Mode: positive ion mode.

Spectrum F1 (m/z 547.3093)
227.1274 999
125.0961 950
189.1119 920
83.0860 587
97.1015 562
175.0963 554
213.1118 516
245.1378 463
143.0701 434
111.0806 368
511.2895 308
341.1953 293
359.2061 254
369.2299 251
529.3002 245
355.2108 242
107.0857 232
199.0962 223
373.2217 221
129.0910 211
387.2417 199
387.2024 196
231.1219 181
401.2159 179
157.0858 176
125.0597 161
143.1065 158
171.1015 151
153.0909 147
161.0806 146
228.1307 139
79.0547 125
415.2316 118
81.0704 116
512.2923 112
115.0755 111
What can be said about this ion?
Best ion formula, uncertain: C27H47O11+. Elutes at 268 s.
Fragment ions: m/z 529.3002 C27H45O10+ loss of H2O | m/z 511.2895 C27H43O9+ loss of 2 H2O | m/z 415.2316 C21H35O8+ | m/z 401.2159 C20H33O8+ | m/z 387.2024 C19H31O8+ | m/z 373.2217 C19H33O7+ | m/z 359.2061 C18H31O7+ | m/z 355.2108 C19H31O6+ | m/z 341.1953 C18H29O6+ | m/z 245.1378 C12H21O5+ | m/z 231.1219 C11H19O5+ | m/z 227.1274 C12H19O4+ | m/z 213.1118 C11H17O4+ | m/z 199.0962 C10H15O4+ | m/z 189.1119 C9H17O4+ | m/z 175.0963 C8H15O4+ | m/z 171.1015 C9H15O3+ | m/z 161.0806 C7H13O4+ | m/z 157.0858 C8H13O3+ | m/z 153.0909 C9H13O2+ | m/z 143.1065 C8H15O2+ | m/z 143.0701 C7H11O3+ | m/z 129.0910 C7H13O2+ | m/z 125.0597 C7H9O2+ | m/z 115.0755 C6H11O2+ | m/z 111.0806 C7H11O+ | m/z 107.0857 C8H11+ | m/z 97.1015 C7H13+ | m/z 83.0860 C6H11+ | m/z 81.0704 C6H9+ | m/z 79.0547 C6H7+

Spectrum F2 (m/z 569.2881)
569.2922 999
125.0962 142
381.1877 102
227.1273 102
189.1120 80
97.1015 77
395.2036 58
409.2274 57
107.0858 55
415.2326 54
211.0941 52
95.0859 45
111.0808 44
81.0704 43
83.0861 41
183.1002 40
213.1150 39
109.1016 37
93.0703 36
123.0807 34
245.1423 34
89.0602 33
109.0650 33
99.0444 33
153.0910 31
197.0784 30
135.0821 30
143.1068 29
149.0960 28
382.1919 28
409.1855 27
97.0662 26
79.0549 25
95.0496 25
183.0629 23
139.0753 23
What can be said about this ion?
Low-mass fragments fit 149.0960 C10H13O+, 143.1068 C8H15O2+, 123.0807 C8H11O+, 111.0808 C7H11O+, 109.1016 C8H13+, 109.0650 C7H9O+, 107.0858 C8H11+, 99.0444 C5H7O2+, 97.1015 C7H13+, 95.0859 C7H11+, 95.0496 C6H7O+, 93.0703 C7H9+, 89.0602 C4H9O2+, 83.0861 C6H11+, 81.0704 C6H9+. Elutes at 268 s.

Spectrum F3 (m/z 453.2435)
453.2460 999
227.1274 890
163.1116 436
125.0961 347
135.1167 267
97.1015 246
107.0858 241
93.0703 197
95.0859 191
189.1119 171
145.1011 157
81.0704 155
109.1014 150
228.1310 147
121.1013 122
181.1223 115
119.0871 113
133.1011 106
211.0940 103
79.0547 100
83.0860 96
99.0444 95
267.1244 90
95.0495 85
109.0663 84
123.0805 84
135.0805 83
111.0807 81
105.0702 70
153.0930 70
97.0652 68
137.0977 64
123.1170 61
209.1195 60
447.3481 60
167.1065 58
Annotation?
The ion at 227.1274 would be the monomer if this is a proton-bound dimer. Low-mass fragments fit 163.1116 C11H15O+, 145.1011 C11H13+, 135.1167 C10H15+, 135.0805 C9H11O+, 133.1011 C10H13+, 123.1170 C9H15+, 123.0805 C8H11O+, 121.1013 C9H13+, 111.0807 C7H11O+, 109.1014 C8H13+, 107.0858 C8H11+, 105.0702 C8H9+, 99.0444 C5H7O2+, 97.1015 C7H13+, 97.0652 C6H9O+, 95.0859 C7H11+, 95.0495 C6H7O+, 93.0703 C7H9+, 83.0860 C6H11+, 81.0704 C6H9+, 79.0547 C6H7+. Elutes at 268 s.

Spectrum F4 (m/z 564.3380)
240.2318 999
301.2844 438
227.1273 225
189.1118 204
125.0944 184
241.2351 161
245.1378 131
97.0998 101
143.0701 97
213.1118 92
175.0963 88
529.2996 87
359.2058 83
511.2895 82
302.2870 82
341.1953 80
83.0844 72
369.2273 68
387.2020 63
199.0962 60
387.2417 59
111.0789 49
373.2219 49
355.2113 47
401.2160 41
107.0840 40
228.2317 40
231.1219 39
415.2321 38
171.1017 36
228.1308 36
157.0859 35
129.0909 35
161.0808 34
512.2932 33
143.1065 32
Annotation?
Best ion formula, uncertain: C27H50NO11+. This scan alone may not settle the call. Estimated probability 0.77. Elutes at 269 s.
Fragment ions: m/z 529.2996 C27H45O10+ loss of H2O + NH3 | m/z 511.2895 C27H43O9+ loss of 2 H2O + NH3 | m/z 401.2160 C20H33O8+ | m/z 387.2020 C19H31O8+ | m/z 373.2219 C19H33O7+ | m/z 369.2273 C20H33O6+ | m/z 359.2058 C18H31O7+ | m/z 355.2113 C19H31O6+ | m/z 341.1953 C18H29O6+ | m/z 245.1378 C12H21O5+ | m/z 240.2318 C15H30NO+ | m/z 227.1273 C12H19O4+ | m/z 213.1118 C11H17O4+ | m/z 199.0962 C10H15O4+ | m/z 189.1118 C9H17O4+ | m/z 175.0963 C8H15O4+ | m/z 143.0701 C7H11O3+

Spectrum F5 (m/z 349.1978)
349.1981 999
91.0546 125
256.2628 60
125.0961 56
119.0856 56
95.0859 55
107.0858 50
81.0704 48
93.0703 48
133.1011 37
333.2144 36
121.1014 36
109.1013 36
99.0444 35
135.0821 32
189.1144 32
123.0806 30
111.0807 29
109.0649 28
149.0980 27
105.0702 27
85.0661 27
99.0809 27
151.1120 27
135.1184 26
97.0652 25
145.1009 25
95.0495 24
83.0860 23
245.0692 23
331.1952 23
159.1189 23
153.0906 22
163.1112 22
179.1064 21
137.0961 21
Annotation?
Likely formula C18H30O5 ([M+Na]+, ion C18H30NaO5+). This scan alone may not settle the call. Estimated probability 0.70. Elutes at 269 s.
Fragment ions: m/z 349.1981 C18H30NaO5+ precursor | m/z 179.1064 C11H15O2+ | m/z 163.1112 C11H15O+ | m/z 153.0906 C9H13O2+ | m/z 151.1120 C10H15O+ | m/z 145.1009 C11H13+ | m/z 137.0961 C9H13O+ | m/z 133.1011 C10H13+ | m/z 123.0806 C8H11O+ | m/z 121.1014 C9H13+ | m/z 119.0856 C9H11+ | m/z 111.0807 C7H11O+ | m/z 109.1013 C8H13+ | m/z 109.0649 C7H9O+ | m/z 107.0858 C8H11+ | m/z 105.0702 C8H9+ | m/z 99.0809 C6H11O+ | m/z 99.0444 C5H7O2+ | m/z 97.0652 C6H9O+ | m/z 95.0859 C7H11+ | m/z 95.0495 C6H7O+ | m/z 93.0703 C7H9+ | m/z 91.0546 C7H7+ | m/z 83.0860 C6H11+ | m/z 81.0704 C6H9+

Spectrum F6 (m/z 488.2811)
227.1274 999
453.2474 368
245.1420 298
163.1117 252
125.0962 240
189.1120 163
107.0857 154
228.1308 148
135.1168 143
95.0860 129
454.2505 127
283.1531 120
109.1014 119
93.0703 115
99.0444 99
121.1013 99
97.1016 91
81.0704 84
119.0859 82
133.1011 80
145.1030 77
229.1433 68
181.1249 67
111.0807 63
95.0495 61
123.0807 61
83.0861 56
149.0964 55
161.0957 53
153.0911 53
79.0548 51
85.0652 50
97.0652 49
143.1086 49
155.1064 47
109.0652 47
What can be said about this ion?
Low-mass fragments fit 163.1117 C11H15O+, 153.0911 C9H13O2+, 149.0964 C10H13O+, 135.1168 C10H15+, 133.1011 C10H13+, 123.0807 C8H11O+, 121.1013 C9H13+, 119.0859 C9H11+, 111.0807 C7H11O+, 109.1014 C8H13+, 107.0857 C8H11+, 99.0444 C5H7O2+, 97.1016 C7H13+, 95.0860 C7H11+, 95.0495 C6H7O+, 93.0703 C7H9+, 85.0652 C5H9O+, 83.0861 C6H11+, 81.0704 C6H9+, 79.0548 C6H7+. Elutes at 269 s.

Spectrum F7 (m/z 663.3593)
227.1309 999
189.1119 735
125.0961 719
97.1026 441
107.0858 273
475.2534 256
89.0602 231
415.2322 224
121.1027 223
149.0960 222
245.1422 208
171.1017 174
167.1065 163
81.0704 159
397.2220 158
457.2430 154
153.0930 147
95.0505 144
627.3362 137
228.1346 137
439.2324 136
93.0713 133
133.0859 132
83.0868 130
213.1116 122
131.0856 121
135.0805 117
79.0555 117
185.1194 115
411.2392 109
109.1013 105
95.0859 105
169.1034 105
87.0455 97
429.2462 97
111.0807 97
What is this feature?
Likely formula C32H54O14 ([M+H]+, ion C32H55O14+). Estimated probability 0.89. Elutes at 270 s.
Fragment ions: m/z 627.3362 C32H51O12+ loss of 2 H2O | m/z 475.2534 C23H39O10+ | m/z 457.2430 C23H37O9+ | m/z 439.2324 C23H35O8+ | m/z 429.2462 C22H37O8+ | m/z 415.2322 C21H35O8+ | m/z 397.2220 C21H33O7+ | m/z 213.1116 C11H17O4+ | m/z 189.1119 C9H17O4+ | m/z 171.1017 C9H15O3+ | m/z 167.1065 C10H15O2+ | m/z 149.0960 C10H13O+ | m/z 135.0805 C9H11O+ | m/z 133.0859 C6H13O3+ | m/z 131.0856 C10H11+ | m/z 111.0807 C7H11O+ | m/z 109.1013 C8H13+ | m/z 107.0858 C8H11+ | m/z 95.0859 C7H11+ | m/z 89.0602 C4H9O2+ | m/z 81.0704 C6H9+

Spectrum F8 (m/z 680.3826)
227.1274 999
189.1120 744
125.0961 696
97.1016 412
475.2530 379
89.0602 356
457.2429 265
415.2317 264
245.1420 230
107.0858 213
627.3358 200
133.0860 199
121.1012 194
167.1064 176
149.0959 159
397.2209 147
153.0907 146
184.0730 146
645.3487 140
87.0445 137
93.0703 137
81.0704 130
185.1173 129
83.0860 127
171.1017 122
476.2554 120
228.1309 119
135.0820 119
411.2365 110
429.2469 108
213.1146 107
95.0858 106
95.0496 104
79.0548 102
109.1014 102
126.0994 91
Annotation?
Likely formula C32H54O14 ([M+NH4]+, ion C32H58NO14+). Estimated probability 0.80. Elutes at 270 s.
Fragment ions: m/z 645.3487 C32H53O13+ loss of H2O + NH3 | m/z 627.3358 C32H51O12+ loss of 2 H2O + NH3 | m/z 475.2530 C23H39O10+ | m/z 457.2429 C23H37O9+ | m/z 429.2469 C22H37O8+ | m/z 415.2317 C21H35O8+ | m/z 411.2365 C22H35O7+ | m/z 397.2209 C21H33O7+ | m/z 227.1274 C12H19O4+ | m/z 213.1146 C14H15NO+• | m/z 189.1120 C9H17O4+ | m/z 185.1173 C10H17O3+ | m/z 184.0730 C9H12O4+• | m/z 171.1017 C9H15O3+ | m/z 167.1064 C10H15O2+ | m/z 153.0907 C9H13O2+ | m/z 149.0959 C10H13O+ | m/z 133.0860 C6H13O3+ | m/z 121.1012 C9H13+ | m/z 109.1014 C8H13+ | m/z 107.0858 C8H11+ | m/z 97.1016 C7H13+ | m/z 95.0858 C7H11+ | m/z 95.0496 C6H7O+ | m/z 93.0703 C7H9+ | m/z 89.0602 C4H9O2+ | m/z 87.0445 C4H7O2+ | m/z 83.0860 C6H11+ | m/z 81.0704 C6H9+ | m/z 79.0548 C6H7+

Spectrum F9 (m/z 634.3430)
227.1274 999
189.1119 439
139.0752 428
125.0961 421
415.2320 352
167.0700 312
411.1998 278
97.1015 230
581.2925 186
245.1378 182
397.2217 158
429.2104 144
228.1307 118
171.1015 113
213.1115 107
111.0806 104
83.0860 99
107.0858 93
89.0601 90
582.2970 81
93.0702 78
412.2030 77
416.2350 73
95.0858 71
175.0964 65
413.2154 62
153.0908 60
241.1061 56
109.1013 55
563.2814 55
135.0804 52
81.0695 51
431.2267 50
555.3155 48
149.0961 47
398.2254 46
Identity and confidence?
Best ion formula, uncertain: C30H52NO13+. Estimated probability 0.69. Elutes at 270 s.
Fragment ions: m/z 555.3155 C29H47O10+ loss of CH5NO3 | m/z 431.2267 C21H35O9+ | m/z 429.2104 C21H33O9+ | m/z 415.2320 C21H35O8+ | m/z 413.2154 C21H33O8+ | m/z 411.1998 C21H31O8+ | m/z 397.2217 C21H33O7+ | m/z 245.1378 C12H21O5+ | m/z 241.1061 C12H17O5+ | m/z 227.1274 C12H19O4+ | m/z 213.1115 C11H17O4+ | m/z 189.1119 C9H17O4+ | m/z 175.0964 C8H15O4+ | m/z 171.1015 C9H15O3+ | m/z 167.0700 C9H11O3+ | m/z 153.0908 C9H13O2+ | m/z 149.0961 C10H13O+ | m/z 139.0752 C8H11O2+ | m/z 135.0804 C9H11O+ | m/z 111.0806 C7H11O+ | m/z 109.1013 C8H13+ | m/z 107.0858 C8H11+ | m/z 97.1015 C7H13+ | m/z 95.0858 C7H11+ | m/z 93.0702 C7H9+ | m/z 89.0601 C4H9O2+ | m/z 83.0860 C6H11+ | m/z 81.0695 C6H9+

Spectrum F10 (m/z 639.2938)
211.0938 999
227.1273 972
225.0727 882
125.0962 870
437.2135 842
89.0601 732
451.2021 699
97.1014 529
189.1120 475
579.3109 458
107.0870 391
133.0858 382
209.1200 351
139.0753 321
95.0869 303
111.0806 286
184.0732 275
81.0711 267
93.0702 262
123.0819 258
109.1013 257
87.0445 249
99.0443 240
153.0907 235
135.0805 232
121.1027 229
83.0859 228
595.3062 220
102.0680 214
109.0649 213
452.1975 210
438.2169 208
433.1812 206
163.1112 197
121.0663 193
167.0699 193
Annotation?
Mass differences fit CO2 to 595.3062. Low-mass fragments fit 135.0805 C9H11O+, 133.0858 C6H13O3+, 111.0806 C7H11O+, 109.1013 C8H13+, 109.0649 C7H9O+, 99.0443 C5H7O2+, 97.1014 C7H13+, 93.0702 C7H9+, 89.0601 C4H9O2+, 87.0445 C4H7O2+, 83.0859 C6H11+. Elutes at 271 s.

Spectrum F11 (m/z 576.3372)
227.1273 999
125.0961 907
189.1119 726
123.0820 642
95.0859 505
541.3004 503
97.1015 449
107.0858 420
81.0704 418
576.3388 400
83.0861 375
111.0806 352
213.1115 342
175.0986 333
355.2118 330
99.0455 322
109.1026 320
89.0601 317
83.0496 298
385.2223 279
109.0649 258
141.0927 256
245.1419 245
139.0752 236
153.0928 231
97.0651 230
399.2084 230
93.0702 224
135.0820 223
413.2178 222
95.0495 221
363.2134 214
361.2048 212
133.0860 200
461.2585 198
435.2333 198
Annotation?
Ranked ion formulas (unconfirmed): C28H50NO11+ (85% of fragment height). Under C28H50NO11+: assigned ions: 541.3004 C28H45O10+, 413.2178 C21H33O8+, 385.2223 C20H33O7+, 355.2118 C19H31O6+, 227.1273 C12H19O4+, 213.1115 C11H17O4+, 189.1119 C9H17O4+, 139.0752 C8H11O2+, 133.0860 C6H13O3+, 111.0806 C7H11O+, 109.0649 C7H9O+, 107.0858 C8H11+, 97.1015 C7H13+, 97.0651 C6H9O+, 95.0859 C7H11+, 95.0495 C6H7O+, 93.0702 C7H9+, 89.0601 C4H9O2+, 83.0861 C6H11+, 83.0496 C5H7O+, 81.0704 C6H9+. Mass differences fit H2O + NH3 to 541.3004. Elutes at 271 s.

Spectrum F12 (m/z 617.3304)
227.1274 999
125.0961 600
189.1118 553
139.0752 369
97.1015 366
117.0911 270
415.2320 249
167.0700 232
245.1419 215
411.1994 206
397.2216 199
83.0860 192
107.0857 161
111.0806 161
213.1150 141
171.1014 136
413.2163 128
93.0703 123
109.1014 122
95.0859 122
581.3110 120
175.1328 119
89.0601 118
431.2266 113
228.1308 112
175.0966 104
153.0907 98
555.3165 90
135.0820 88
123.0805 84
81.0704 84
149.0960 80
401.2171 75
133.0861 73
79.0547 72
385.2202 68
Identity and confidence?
Ranked ion formulas (unconfirmed): C34H49O10+ (92% of fragment height). If right, neutral C34H48O10, [M+H]+. Under C34H49O10+: fragments: 581.3110 C34H45O8+, 431.2266 C21H35O9+, 415.2320 C21H35O8+, 413.2163 C21H33O8+, 411.1994 C21H31O8+, 401.2171 C20H33O8+, 397.2216 C21H33O7+, 385.2202 C20H33O7+, 227.1274 C12H19O4+, 189.1118 C9H17O4+, 175.1328 C9H19O3+, 175.0966 C8H15O4+, 171.1014 C9H15O3+, 167.0700 C9H11O3+, 153.0907 C9H13O2+, 149.0960 C10H13O+, 139.0752 C8H11O2+, 123.0805 C8H11O+, 117.0911 C6H13O2+, 111.0806 C7H11O+, 109.1014 C8H13+, 107.0857 C8H11+, 97.1015 C7H13+, 95.0859 C7H11+, 93.0703 C7H9+, 83.0860 C6H11+, 81.0704 C6H9+, 79.0547 C6H7+. Mass differences fit 2 H2O to 581.3110. Elutes at 271 s.

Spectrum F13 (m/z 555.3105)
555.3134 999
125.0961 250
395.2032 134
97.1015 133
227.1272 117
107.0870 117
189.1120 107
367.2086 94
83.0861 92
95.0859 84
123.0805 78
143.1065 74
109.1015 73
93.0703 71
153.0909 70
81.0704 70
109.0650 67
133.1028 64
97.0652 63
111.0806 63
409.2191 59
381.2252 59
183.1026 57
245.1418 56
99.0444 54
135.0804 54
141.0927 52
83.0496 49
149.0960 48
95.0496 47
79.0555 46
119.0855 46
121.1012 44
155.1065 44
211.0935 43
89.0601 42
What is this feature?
Best ion formula, uncertain: C27H48NaO10+. Elutes at 271 s.
Fragment ions: m/z 555.3134 C27H48NaO10+ precursor | m/z 409.2191 C20H34NaO7+ | m/z 395.2032 C19H32NaO7+ | m/z 381.2252 C19H34NaO6+ | m/z 367.2086 C18H32NaO6+ | m/z 227.1272 C12H19O4+ | m/z 211.0935 C9H16NaO4+ | m/z 189.1120 C9H17O4+ | m/z 155.1065 C9H15O2+ | m/z 153.0909 C9H13O2+ | m/z 149.0960 C10H13O+ | m/z 143.1065 C8H15O2+ | m/z 135.0804 C9H11O+ | m/z 123.0805 C8H11O+ | m/z 121.1012 C9H13+ | m/z 119.0855 C9H11+ | m/z 111.0806 C7H11O+ | m/z 109.1015 C8H13+ | m/z 109.0650 C7H9O+ | m/z 99.0444 C5H7O2+ | m/z 97.1015 C7H13+ | m/z 97.0652 C6H9O+ | m/z 95.0859 C7H11+ | m/z 95.0496 C6H7O+ | m/z 93.0703 C7H9+ | m/z 89.0601 C4H9O2+ | m/z 83.0861 C6H11+ | m/z 83.0496 C5H7O+ | m/z 81.0704 C6H9+

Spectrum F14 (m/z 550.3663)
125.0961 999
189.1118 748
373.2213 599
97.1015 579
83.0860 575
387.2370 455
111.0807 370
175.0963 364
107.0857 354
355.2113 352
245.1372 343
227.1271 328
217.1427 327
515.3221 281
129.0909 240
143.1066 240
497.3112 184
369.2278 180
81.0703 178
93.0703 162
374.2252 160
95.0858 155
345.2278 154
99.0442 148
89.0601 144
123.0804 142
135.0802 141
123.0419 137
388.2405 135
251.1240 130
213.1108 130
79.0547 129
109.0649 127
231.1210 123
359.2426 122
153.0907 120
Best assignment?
Low-mass fragments fit 143.1066 C8H15O2+, 135.0802 C9H11O+, 129.0909 C7H13O2+, 123.0804 C8H11O+, 111.0807 C7H11O+, 109.0649 C7H9O+, 107.0857 C8H11+, 99.0442 C5H7O2+, 97.1015 C7H13+, 95.0858 C7H11+, 93.0703 C7H9+, 89.0601 C4H9O2+, 83.0860 C6H11+, 81.0703 C6H9+, 79.0547 C6H7+. Elutes at 272 s.

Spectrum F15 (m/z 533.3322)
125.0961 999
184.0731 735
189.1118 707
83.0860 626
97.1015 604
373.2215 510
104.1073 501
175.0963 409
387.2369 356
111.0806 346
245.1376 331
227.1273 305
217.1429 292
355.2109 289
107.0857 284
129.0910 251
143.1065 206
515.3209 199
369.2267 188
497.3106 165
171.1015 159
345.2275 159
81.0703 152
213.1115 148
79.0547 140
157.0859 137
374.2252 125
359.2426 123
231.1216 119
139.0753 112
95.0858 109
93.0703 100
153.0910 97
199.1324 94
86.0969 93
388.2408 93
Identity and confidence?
Ranked ion formulas (unconfirmed): C28H45N4O6+ (100% of fragment height). Mass differences fit H2O to 515.3209, 2 H2O to 497.3106. Low-mass fragments fit 171.1015 C9H15O3+, 157.0859 C8H13O3+, 143.1065 C8H15O2+, 129.0910 C7H13O2+, 111.0806 C7H11O+, 107.0857 C8H11+, 104.1073 C5H14NO+, 97.1015 C7H13+, 95.0858 C7H11+, 93.0703 C7H9+, 86.0969 C5H12N+, 83.0860 C6H11+, 81.0703 C6H9+, 79.0547 C6H7+. Elutes at 272 s.

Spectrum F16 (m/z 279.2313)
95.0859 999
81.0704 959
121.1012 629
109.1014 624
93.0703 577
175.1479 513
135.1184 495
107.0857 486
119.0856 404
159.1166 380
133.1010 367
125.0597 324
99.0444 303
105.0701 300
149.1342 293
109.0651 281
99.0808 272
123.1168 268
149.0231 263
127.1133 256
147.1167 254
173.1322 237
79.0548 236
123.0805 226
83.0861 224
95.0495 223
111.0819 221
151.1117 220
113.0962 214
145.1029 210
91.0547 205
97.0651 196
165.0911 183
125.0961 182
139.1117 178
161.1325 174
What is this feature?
Ranked ion formulas (unconfirmed): C18H31O2+ (78% of fragment height). Under C18H31O2+: main product ions: 175.1479 C13H19+, 165.0911 C10H13O2+, 161.1325 C12H17+, 151.1117 C10H15O+, 147.1167 C11H15+, 139.1117 C9H15O+, 133.1010 C10H13+, 125.0597 C7H9O2+, 123.1168 C9H15+, 123.0805 C8H11O+, 121.1012 C9H13+, 119.0856 C9H11+, 113.0962 C7H13O+, 109.1014 C8H13+, 109.0651 C7H9O+, 107.0857 C8H11+, 105.0701 C8H9+, 99.0808 C6H11O+, 99.0444 C5H7O2+, 97.0651 C6H9O+, 95.0859 C7H11+, 95.0495 C6H7O+, 93.0703 C7H9+, 91.0547 C7H7+, 83.0861 C6H11+, 81.0704 C6H9+, 79.0548 C6H7+. Elutes at 272 s.

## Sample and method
Source given for the study: environmental samples
Instrument: Q Exactive
Preparation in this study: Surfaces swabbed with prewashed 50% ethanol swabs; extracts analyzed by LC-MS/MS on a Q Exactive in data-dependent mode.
Material: surface swab
Extract: 50% ethanol swab
Setting: roommates apartment
Title: MS Human Habitat Group 4
Tags: Room, floor, furniture, environment
Repository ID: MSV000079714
